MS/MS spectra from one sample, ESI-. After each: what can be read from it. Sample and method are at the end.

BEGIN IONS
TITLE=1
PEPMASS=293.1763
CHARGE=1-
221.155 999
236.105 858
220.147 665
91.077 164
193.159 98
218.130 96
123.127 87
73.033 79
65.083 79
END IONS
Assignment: Tentatively CC(C)(C)C1=CC(O)(CCC(=O)O)C=C(C(C)(C)C)C1=O or a related isomer (C17H26O4, [M-H]-). Observed at 13.6 min. Collision energy 35.
Candidates for C17H26O4 [M-H]-, with the chance of each: CC(C)(C)C1=CC(O)(CCC(=O)O)C=C(C(C)(C)C)C1=O 33% | 2-(3,5-ditert-butyl-4-hydroxyphenoxy)propanoic acid, CC(Oc1cc(C(C)(C)C)c(O)c(C(C)(C)C)c1)C(=O)O 10% | something else 57%
Peaks: 221.155 C14H21O2- (loss of C3H4O2) | 193.159 C13H21O- | 91.077 C4H11O2-

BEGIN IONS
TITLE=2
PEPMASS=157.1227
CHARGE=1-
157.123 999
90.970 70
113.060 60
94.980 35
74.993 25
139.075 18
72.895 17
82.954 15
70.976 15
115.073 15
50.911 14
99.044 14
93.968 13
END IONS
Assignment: Best ion formula, uncertain: C9H17O2-. A better scan would help confirm this. Observed at 13.8 min. Collision energy 35.

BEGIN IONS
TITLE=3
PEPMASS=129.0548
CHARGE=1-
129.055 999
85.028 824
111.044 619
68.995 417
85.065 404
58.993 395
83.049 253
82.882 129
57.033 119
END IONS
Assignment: Best ion formula, uncertain: C6H9O3-. The spectrum may be mixed. Observed at 14.3 min. Collision energy 35.
Peaks: 129.055 C6H9O3- precursor | 111.044 C6H7O2- (loss of H2O) | 85.065 C5H9O- (loss of CO2) | 85.028 C4H5O2- (loss of C2H4O) | 83.049 C5H7O- (loss of CH2O2) | 57.033 C3H5O- (loss of C3H4O2)

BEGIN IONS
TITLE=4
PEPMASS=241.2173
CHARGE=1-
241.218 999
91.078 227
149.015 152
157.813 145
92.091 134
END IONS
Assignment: Best ion formula, uncertain: C15H29O2-. Observed at 13.9 min. Collision energy 35.

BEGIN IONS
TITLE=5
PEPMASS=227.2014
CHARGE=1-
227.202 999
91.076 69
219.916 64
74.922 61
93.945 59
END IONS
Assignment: Best ion formula, uncertain: C14H27O2-. Observed at 14.2 min. Collision energy 35.

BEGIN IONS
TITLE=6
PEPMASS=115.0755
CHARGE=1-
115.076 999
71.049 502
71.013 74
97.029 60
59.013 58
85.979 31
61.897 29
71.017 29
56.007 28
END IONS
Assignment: Mass differences fit C4H8 to 59.013. Tentative formulas, best first: C6H11O2- 0.64. The first would be C6H12O2 as [M-H]-. Under C6H11O2-: main product ions: 71.049 C4H7O-, 71.013 C3H3O2-, 59.013 C2H3O2-. Observed at 13.9 min. Collision energy 35.

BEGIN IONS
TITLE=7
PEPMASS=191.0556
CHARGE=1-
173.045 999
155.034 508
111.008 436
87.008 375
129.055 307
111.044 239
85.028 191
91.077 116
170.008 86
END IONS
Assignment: Best ion formula, uncertain: C7H11O6-. Observed at 14.3 min. Collision energy 35.
Peaks: 173.045 C7H9O5- (loss of H2O) | 155.034 C7H7O4- (loss of 2 H2O) | 129.055 C6H9O3- (loss of CH2O3) | 111.044 C6H7O2- (loss of CH4O4) | 111.008 C5H3O3- (loss of C2H8O3) | 91.077 C4H11O2- (loss of C3O4) | 87.008 C3H3O3- | 85.028 C4H5O2-

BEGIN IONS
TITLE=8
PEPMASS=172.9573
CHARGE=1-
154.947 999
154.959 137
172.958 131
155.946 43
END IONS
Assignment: Mass differences fit H2O to 154.947. Tentative formulas, best first: C7H3Cl2O- 0.78. The first would be C7H4Cl2O as [M-H]-. Observed at 13.8 min. Collision energy 35.

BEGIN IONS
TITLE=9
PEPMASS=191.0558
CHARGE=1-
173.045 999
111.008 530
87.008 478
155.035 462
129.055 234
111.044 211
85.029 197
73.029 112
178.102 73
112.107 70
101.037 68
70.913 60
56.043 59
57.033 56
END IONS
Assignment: Best ion formula, uncertain: C7H11O6-. Observed at 13.6 min. Collision energy 35.
Peaks: 173.045 C7H9O5- (loss of H2O) | 155.035 C7H7O4- (loss of 2 H2O) | 129.055 C6H9O3- (loss of CH2O3) | 111.044 C6H7O2- (loss of CH4O4) | 111.008 C5H3O3- (loss of C2H8O3) | 87.008 C3H3O3- | 85.029 C4H5O2- | 73.029 C3H5O2- | 57.033 C3H5O-

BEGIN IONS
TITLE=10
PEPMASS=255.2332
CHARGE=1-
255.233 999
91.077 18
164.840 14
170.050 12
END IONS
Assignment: Best ion formula, uncertain: C16H31O2-. Observed at 14.1 min. Collision energy 35.

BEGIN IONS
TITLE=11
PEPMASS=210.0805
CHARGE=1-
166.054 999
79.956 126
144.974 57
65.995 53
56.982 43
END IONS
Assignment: Tentative formulas, best first: C7H16NO4S- 0.68. The first would be C7H17NO4S as [M-H]-. Under C7H16NO4S-: fragments: 166.054 C5H12NO3S-, 56.982 C2HS-. Observed at 14.1 min. Collision energy 35.

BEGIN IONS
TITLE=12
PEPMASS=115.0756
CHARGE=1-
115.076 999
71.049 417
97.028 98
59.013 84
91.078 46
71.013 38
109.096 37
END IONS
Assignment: Mass differences fit C4H8 to 59.013. Tentative formulas, best first: C6H11O2- 0.67. The first would be C6H12O2 as [M-H]-. Under C6H11O2-: assigned ions: 71.049 C4H7O-, 71.013 C3H3O2-, 59.013 C2H3O2-. Observed at 14.3 min. Collision energy 35.

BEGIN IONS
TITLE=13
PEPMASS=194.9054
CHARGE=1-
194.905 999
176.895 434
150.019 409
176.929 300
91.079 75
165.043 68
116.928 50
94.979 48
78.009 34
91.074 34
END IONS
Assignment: Reads as inorganic or metal-containing ion. A better scan would help confirm this. Observed at 13.6 min. Collision energy 35.

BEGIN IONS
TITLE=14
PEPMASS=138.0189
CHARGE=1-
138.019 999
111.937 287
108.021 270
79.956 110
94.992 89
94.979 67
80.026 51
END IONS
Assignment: Best ion formula, uncertain: C6H4NO3-. The call may need more than this one scan. Observed at 13.8 min. Collision energy 35.

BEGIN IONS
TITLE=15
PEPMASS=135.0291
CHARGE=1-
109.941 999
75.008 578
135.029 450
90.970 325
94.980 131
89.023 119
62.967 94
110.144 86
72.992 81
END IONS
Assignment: Mass differences fit C2H4O2 to 75.008. Low-mass fragments fit 89.023 C3H5O3-, 75.008 C2H3O3-, 72.992 C2HO3-. The spectrum may be mixed. Observed at 13.8 min. Collision energy 35.

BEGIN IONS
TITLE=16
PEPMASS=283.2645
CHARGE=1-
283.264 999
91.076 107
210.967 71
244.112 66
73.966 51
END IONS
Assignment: Best ion formula, uncertain: C18H35O2-. Observed at 13.7 min. Collision energy 35.

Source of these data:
Species: Mus musculus
MS platform: Thermo Q Exactive Orbitrap
Preparation in this study: Cells rinsed in ice-cold ammonium acetate, extracted with 80% methanol, dried, resuspended in water/acetonitrile; ZIC-pHILIC HILIC column, Q-Exactive, polarity switching, MS1 resolution 70,000.
Material: primary NK cells from spleen
Treatment: IL-2 and IL-15 stimulation
Dataset: Primary human and mouse NK cell metabolomics
Accession: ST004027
